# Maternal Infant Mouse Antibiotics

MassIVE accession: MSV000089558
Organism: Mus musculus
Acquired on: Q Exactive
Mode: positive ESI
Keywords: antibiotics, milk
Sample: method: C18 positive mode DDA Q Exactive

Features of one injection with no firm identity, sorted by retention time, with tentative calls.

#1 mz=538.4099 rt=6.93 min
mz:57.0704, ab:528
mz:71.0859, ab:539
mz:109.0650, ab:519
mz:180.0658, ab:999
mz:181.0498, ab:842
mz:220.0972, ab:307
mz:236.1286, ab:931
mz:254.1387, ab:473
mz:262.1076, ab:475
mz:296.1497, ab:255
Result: Tentative composition C31H56NO6+. (p = 0.59)

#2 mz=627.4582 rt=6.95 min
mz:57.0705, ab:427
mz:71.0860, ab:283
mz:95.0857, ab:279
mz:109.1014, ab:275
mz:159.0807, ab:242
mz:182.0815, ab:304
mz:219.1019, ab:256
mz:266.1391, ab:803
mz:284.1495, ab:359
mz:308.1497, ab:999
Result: Likely formula C34H59NO8 ([M+NH4]+, ion C34H63N2O8+). (p = 0.78)

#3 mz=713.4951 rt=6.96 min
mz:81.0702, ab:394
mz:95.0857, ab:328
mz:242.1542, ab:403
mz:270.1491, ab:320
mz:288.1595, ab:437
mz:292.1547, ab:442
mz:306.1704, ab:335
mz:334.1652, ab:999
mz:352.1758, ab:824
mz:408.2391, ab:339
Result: By mass alone: 95.0857 C7H11+, 81.0702 C6H9+. Ranked ion formulas (unconfirmed): C38H69N2O10+ 0.28. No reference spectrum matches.

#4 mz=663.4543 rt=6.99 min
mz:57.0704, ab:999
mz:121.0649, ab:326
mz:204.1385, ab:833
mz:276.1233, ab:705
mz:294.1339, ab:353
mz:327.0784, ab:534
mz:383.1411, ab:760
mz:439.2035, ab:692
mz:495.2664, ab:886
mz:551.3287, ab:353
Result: Likely formula C42H63O4P ([M+H]+, ion C42H64O4P+). (p = 0.75).
Chance of each structure for C42H63O4P [M+H]+: Tris(2,4-di-tert-butylphenyl)phosphate, CC(C)(C)c1ccc(OP(=O)(Oc2ccc(C(C)(C)C)cc2C(C)(C)C)Oc2ccc(C(C)(C)C)cc2C(C)(C)C)c(C(C)(C)C)c1: 12%; none of these: 88%

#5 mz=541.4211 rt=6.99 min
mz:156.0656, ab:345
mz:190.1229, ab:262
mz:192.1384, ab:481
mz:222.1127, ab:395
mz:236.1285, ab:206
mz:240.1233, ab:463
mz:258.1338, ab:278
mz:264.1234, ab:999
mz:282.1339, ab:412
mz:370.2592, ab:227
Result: By mass alone: 156.0656 C7H10NO3+. Ranked ion formulas (unconfirmed): C30H57N2O6+ 0.69. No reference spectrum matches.

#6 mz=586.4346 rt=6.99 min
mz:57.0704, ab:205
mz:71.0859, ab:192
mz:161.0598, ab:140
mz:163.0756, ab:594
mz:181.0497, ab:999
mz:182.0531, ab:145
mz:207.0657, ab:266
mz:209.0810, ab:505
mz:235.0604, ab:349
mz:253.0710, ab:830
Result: Likely formula C32H56O8 ([M+NH4]+, ion C32H60NO8+). (p = 0.77)

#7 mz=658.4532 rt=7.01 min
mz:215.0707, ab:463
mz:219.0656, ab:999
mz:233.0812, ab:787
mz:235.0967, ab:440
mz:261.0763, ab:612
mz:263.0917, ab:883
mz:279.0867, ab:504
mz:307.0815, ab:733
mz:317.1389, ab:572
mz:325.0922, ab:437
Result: No confident formula. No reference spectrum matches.

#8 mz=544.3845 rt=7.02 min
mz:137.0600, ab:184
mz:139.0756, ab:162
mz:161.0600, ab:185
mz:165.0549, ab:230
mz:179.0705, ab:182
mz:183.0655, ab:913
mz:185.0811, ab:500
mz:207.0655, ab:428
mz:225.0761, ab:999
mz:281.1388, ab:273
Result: By mass alone: 139.0756 C8H11O2+, 137.0600 C8H9O2+. No confident formula. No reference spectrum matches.

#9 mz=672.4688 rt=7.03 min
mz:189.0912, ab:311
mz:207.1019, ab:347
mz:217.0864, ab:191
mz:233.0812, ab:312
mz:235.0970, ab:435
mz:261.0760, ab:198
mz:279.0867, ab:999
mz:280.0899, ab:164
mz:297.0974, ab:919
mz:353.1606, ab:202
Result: No confident formula. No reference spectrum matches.

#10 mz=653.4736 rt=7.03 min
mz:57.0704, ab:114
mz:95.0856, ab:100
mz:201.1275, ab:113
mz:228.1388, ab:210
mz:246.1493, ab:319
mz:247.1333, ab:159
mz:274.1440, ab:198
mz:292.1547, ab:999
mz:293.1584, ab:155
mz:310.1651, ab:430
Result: Tentative composition C36H65N2O8+. (p = 0.70)

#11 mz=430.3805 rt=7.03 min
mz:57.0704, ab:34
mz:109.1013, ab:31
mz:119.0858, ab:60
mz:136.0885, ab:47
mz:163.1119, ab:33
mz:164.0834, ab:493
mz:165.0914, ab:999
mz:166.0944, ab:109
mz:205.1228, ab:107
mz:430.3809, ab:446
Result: By mass alone: 165.0914 C10H13O2+, 119.0858 C9H11+. No confident formula. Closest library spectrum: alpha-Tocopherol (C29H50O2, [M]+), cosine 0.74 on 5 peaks; too weak to name it.

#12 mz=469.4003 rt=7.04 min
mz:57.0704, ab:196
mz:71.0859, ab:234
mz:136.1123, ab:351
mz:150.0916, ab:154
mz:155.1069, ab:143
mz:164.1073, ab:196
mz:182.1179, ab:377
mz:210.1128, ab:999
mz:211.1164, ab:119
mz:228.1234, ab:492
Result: Tentative composition C27H53N2O4+. This ion alone may not settle the call. (p = 0.50)

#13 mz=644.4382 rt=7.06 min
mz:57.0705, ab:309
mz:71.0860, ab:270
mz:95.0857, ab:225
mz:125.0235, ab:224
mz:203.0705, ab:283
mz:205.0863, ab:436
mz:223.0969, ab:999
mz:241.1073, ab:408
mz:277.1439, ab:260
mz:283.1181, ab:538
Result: By mass alone: 95.0857 C7H11+, 71.0860 C5H11+, 57.0705 C4H9+. Ranked ion formulas (unconfirmed): C34H62NO10+ 0.69. If right, neutral C34H58O10, [M+NH4]+. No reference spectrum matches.

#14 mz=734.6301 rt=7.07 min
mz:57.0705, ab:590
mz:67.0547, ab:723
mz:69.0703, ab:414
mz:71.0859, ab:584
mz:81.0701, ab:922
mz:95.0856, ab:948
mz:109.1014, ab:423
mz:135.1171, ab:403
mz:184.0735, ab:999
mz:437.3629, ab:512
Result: By mass alone: 95.0856 C7H11+, 81.0701 C6H9+, 67.0547 C5H7+. No confident formula. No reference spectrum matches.

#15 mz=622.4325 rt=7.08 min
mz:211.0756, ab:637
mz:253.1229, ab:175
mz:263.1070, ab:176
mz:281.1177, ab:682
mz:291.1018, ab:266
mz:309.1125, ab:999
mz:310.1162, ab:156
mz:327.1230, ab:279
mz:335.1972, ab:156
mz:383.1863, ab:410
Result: No confident formula. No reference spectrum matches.

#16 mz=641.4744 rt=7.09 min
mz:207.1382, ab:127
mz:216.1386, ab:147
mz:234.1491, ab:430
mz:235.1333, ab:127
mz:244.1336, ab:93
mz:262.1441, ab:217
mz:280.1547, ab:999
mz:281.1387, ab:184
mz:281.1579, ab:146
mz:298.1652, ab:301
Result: Tentative composition C35H65N2O8+. (p = 0.67)

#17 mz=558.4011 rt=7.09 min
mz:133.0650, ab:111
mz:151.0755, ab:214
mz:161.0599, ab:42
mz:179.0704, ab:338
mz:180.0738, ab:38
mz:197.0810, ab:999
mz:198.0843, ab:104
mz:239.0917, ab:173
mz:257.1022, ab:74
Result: Likely formula C30H52O8 ([M+NH4]+, ion C30H56NO8+). (p = 0.85)

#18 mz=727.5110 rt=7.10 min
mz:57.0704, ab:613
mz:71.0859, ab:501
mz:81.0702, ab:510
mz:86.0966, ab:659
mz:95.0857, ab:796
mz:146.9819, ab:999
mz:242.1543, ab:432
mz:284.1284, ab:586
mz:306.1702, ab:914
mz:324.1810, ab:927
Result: Tentative composition C39H71N2O10+. This ion alone may not settle the call. (p = 0.51)

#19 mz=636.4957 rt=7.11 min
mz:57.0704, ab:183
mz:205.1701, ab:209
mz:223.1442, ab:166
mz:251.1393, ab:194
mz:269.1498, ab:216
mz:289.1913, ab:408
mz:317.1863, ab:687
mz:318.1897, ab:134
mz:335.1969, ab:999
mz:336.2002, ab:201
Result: By mass alone: 57.0704 C4H9+. Ranked ion formulas (unconfirmed): C36H66N3O6+ 0.34. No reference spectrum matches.

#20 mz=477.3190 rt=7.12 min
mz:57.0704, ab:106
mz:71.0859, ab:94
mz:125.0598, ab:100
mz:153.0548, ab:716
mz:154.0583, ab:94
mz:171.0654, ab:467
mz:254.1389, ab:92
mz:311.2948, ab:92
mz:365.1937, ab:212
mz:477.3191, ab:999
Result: Tentative composition C26H46NaO6+. (p = 0.69)

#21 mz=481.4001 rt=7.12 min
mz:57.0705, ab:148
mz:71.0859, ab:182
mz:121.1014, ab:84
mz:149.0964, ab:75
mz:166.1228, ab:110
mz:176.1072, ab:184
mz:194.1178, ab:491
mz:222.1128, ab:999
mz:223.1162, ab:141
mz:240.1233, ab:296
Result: Likely formula C28H49NO4 ([M+NH4]+, ion C28H53N2O4+). (p = 0.80)

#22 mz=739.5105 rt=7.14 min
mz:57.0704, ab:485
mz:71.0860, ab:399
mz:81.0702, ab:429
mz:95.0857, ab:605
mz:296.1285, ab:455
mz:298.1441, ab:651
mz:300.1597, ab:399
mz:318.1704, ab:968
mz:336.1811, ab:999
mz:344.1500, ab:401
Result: By mass alone: 95.0857 C7H11+, 81.0702 C6H9+, 57.0704 C4H9+. Ranked ion formulas (unconfirmed): C40H71N2O10+ 0.53. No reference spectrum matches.

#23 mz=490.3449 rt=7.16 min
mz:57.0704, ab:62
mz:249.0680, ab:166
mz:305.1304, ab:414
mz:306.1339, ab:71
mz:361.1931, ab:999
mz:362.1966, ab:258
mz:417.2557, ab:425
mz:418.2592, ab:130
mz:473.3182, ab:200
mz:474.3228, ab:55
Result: Losses from the precursor: NH3 to 473.3182. Tentative composition C29H49NO3P+. Class: Benzene and substituted derivatives. This scan alone may not settle the call. (p = 0.76).
Chance of each structure for C29H45O3P [M+NH4]+: bis(2,4-ditert-butylphenyl) methyl phosphite, COP(Oc1ccc(C(C)(C)C)cc1C(C)(C)C)Oc1ccc(C(C)(C)C)cc1C(C)(C)C: 29%; CC(C)(C)c1ccc(OP(C)(=O)Oc2ccc(C(C)(C)C)cc2C(C)(C)C)c(C(C)(C)C)c1: 8%; none of these: 63%

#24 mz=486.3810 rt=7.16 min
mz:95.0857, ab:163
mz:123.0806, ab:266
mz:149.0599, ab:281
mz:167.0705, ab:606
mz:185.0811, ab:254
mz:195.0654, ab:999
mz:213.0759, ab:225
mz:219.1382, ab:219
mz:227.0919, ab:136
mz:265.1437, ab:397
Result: Tentative composition C27H52NO6+. This scan alone may not settle the call. (p = 0.76)

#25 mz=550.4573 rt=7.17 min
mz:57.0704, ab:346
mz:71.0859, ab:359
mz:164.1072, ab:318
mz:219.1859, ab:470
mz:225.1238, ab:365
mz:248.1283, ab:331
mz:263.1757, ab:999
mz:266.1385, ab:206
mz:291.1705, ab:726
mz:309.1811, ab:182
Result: By mass alone: 164.1072 C10H14NO+, 71.0859 C5H11+, 57.0704 C4H9+. Ranked ion formulas (unconfirmed): C32H60N3O4+ 0.09. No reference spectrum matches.

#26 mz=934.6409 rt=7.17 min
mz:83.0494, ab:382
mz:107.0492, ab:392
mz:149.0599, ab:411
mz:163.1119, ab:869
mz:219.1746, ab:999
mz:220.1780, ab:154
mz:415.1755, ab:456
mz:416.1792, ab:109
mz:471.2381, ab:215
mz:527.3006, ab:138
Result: Tentatively CC(C)(C)c1cc(CCC(=O)OCC(CO)(COC(=O)CCc2cc(C(C)(C)C)c(O)c(C(C)(C)C)c2)COC(=O)CCc2cc(C(C)(C)C)c(O)c(C(C)(C)C)c2)cc(C(C)(C)C)c1O (C56H84O10, [M+NH4]+). (p = 0.68).
Chance of each structure for C56H84O10 [M+NH4]+: CC(C)(C)c1cc(CCC(=O)OCC(CO)(COC(=O)CCc2cc(C(C)(C)C)c(O)c(C(C)(C)C)c2)COC(=O)CCc2cc(C(C)(C)C)c(O)c(C(C)(C)C)c2)cc(C(C)(C)C)c1O: 68%; none of these: 32%

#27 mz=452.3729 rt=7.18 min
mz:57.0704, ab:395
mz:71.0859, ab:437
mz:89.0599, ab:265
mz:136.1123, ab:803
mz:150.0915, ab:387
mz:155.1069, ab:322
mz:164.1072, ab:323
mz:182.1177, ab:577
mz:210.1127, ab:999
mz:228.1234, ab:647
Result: Tentative composition C27H50NO4+. Class: Fatty Acyls. (p = 0.76)

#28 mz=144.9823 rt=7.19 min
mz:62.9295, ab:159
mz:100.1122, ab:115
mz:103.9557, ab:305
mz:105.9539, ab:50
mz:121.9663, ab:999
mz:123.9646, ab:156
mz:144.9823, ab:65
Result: Likely inorganic or metal-containing ion. (p = 0.80)

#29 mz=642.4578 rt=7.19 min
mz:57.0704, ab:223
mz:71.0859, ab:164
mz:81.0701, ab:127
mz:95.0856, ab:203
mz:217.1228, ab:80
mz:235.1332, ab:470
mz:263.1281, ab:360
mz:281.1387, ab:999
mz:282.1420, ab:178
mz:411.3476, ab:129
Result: By mass alone: 95.0856 C7H11+, 71.0859 C5H11+, 57.0704 C4H9+. No confident formula. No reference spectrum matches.

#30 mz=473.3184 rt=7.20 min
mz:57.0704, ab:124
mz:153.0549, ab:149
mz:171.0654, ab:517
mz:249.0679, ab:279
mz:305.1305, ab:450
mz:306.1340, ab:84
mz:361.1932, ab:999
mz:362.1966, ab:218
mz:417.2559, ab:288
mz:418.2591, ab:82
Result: Losses from the precursor: C4H8 to 417.2559. Tentative composition C29H46O3P+. (p = 0.57).
Chance of each structure for C29H45O3P [M+H]+: CC(C)(C)c1ccc(OP(C)(=O)Oc2ccc(C(C)(C)C)cc2C(C)(C)C)c(C(C)(C)C)c1: 15%; bis(2,4-ditert-butylphenyl) methyl phosphite, COP(Oc1ccc(C(C)(C)C)cc1C(C)(C)C)Oc1ccc(C(C)(C)C)cc1C(C)(C)C: 14%; Cc1cc(C(C)(C)C)c(OP(O)Oc2ccc(C(C)(C)C)cc2C(C)(C)C)c(C(C)(C)C)c1: 5%; none of these: 66%
